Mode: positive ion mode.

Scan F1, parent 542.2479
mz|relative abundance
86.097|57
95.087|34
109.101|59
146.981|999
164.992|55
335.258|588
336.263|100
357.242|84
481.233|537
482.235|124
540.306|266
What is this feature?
A weak lead: LPS 18:3, C24H42NO9P, [M+Na]+. This ion alone may not settle the call. RT 6.4 min.
Assigned peaks: 481.233 C23H39NaO7P+ loss of CH3NO2; 357.242 C23H33O3+ loss of CH9NNaO6P; 335.258 C21H35O3+; 164.992 C2H7NaO5P+; 146.981 C2H5NaO4P+; 109.101 C8H13+; 86.097 C5H12N+

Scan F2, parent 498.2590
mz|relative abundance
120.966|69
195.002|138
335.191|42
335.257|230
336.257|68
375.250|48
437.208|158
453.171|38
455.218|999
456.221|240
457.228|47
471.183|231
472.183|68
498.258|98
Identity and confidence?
A weak lead: LPE 18:3, C23H42NO7P, [M+Na]+. RT 6.5 min.
Assigned peaks: 498.258 precursor; 455.218 C21H37NaO7P+ loss of C2H5N; 375.250 C21H36NaO4+ loss of C2H6NO3P; 335.257 C21H35O3+ loss of C2H7NNaO4P; 195.002 C3H9NaO6P+

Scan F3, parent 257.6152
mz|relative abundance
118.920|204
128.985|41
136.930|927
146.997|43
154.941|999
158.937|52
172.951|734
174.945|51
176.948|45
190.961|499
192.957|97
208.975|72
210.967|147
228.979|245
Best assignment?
Likely inorganic or metal-containing ion. RT 6.5 min.

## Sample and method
Source given for the study: food fermentation metagenome
Mass spectrometer: maXis
Preparation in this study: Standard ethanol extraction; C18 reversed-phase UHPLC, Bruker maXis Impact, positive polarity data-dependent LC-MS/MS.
Material: Cucumber_pickles_sour
Extract: ethanol
Method: maXis Impact, C18 RP-UHPLC, positive mode LC-MS/MS
Food description: cornichon
Study: GFOP - Food - Plate4 fermented
